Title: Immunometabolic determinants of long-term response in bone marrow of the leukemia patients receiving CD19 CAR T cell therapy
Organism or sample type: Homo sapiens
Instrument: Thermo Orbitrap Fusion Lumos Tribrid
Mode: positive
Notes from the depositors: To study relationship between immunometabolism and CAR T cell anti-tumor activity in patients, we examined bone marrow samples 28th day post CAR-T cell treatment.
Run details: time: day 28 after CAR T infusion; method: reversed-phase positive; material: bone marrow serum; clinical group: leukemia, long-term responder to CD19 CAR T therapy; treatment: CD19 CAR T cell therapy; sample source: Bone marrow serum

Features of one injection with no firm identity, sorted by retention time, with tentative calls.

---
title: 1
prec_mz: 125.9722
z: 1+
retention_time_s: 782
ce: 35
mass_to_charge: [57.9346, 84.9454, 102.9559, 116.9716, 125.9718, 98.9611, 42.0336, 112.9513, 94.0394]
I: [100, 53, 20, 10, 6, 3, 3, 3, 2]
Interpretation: Likely inorganic or metal-containing ion.

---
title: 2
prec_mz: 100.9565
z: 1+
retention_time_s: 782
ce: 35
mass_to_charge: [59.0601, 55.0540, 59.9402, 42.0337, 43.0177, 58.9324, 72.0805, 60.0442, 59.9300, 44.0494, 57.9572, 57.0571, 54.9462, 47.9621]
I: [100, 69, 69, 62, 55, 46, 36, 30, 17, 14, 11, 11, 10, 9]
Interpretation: No annotation. The spectrum may be mixed.

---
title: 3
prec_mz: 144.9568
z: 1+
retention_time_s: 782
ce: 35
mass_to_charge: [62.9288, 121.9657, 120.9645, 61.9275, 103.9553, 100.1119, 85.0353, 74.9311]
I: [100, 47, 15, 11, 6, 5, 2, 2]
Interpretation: Likely inorganic or metal-containing ion.

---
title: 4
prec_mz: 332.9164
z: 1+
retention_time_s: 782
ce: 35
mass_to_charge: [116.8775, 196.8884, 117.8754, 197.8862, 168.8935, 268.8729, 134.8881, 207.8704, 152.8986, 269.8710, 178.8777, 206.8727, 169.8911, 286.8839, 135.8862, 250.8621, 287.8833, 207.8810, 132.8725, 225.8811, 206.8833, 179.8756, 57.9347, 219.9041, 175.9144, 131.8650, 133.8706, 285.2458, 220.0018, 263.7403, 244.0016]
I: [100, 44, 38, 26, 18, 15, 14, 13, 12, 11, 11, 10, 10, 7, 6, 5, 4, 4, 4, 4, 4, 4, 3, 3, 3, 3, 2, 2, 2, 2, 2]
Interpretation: Likely inorganic or metal-containing ion.

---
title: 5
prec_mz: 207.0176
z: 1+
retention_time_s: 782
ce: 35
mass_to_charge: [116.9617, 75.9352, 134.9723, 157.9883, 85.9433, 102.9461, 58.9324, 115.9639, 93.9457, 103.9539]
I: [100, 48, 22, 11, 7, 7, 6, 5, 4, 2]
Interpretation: Likely inorganic or metal-containing ion.

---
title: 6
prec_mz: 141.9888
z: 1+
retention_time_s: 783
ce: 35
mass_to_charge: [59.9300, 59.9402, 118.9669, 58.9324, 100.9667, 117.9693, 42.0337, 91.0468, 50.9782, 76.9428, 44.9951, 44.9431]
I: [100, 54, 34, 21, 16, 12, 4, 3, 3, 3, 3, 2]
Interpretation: Likely inorganic or metal-containing ion. The spectrum may be mixed.

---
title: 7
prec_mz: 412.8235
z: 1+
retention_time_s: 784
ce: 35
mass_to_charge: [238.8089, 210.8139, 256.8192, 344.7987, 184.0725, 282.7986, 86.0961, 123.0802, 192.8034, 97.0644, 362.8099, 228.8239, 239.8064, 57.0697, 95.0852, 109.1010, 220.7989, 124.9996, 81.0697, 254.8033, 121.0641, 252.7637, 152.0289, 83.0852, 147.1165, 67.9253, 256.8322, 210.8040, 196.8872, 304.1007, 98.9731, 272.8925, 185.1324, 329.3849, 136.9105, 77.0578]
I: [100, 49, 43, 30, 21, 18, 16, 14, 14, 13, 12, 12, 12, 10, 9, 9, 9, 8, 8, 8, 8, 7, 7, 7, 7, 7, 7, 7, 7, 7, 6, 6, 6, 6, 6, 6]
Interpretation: Likely inorganic or metal-containing ion.

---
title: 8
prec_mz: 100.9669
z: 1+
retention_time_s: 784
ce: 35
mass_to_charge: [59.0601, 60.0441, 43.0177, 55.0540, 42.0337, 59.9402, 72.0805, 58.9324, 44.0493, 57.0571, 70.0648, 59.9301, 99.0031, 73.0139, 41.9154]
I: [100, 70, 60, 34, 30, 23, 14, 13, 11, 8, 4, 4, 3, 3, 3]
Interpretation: Unknown. The spectrum may be mixed.

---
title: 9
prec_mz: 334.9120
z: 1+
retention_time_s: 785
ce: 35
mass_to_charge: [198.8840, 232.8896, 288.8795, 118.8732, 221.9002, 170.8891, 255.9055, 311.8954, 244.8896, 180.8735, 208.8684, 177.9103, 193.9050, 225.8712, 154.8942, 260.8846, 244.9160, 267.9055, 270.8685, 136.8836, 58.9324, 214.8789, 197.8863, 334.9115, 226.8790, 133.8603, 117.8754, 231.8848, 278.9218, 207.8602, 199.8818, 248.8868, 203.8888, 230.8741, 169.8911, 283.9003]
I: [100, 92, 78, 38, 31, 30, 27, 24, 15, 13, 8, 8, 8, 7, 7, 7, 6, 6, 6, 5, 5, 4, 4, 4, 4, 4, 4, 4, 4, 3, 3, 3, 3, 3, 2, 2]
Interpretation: Likely inorganic or metal-containing ion.

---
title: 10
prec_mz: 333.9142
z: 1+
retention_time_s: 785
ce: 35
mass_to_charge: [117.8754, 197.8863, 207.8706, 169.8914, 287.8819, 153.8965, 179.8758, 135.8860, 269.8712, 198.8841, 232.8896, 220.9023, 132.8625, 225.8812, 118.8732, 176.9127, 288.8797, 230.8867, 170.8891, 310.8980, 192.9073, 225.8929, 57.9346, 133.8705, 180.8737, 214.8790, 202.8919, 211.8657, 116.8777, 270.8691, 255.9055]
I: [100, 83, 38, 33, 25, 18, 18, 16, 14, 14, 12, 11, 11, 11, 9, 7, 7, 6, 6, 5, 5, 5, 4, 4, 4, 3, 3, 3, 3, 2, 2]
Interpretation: Likely inorganic or metal-containing ion.

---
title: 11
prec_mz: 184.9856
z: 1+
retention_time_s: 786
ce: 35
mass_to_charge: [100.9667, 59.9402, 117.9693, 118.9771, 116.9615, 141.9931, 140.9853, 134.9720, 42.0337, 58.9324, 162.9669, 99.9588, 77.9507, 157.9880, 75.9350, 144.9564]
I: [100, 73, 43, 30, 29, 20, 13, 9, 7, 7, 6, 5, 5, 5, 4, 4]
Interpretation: Likely inorganic or metal-containing ion.

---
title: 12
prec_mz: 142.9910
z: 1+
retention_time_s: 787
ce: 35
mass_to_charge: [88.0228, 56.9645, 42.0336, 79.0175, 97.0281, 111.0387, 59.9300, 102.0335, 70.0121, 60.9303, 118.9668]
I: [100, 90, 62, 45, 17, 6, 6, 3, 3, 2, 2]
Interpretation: Likely inorganic or metal-containing ion. This scan alone may not settle the call.

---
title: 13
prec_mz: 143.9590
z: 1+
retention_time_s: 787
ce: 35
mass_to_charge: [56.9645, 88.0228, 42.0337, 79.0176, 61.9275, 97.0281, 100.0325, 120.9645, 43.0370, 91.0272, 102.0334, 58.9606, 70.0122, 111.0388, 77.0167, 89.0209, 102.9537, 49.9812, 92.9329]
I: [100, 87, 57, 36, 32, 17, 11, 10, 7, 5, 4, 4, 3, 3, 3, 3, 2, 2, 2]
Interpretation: Likely inorganic or metal-containing ion. This scan alone may not settle the call.

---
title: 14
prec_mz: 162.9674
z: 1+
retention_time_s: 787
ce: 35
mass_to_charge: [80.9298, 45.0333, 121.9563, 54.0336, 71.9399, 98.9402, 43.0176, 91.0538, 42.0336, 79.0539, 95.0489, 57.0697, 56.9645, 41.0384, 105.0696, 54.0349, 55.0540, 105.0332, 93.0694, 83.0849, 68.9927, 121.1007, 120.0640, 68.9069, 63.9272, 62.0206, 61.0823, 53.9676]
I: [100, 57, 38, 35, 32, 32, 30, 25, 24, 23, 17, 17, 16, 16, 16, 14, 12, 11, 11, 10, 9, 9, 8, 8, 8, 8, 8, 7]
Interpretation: By mass alone: 43.0176 C2H3O+.

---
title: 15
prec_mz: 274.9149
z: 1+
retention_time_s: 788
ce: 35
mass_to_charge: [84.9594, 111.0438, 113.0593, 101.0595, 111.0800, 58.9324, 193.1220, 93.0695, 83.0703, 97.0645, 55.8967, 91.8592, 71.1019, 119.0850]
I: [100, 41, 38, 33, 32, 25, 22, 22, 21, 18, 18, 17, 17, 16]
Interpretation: No annotation.

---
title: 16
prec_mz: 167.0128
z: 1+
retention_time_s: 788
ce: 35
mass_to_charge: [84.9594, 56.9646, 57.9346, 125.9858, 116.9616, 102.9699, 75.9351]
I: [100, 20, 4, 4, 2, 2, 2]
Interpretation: Likely calcium adduct ion: CaC5H7N2O2+.
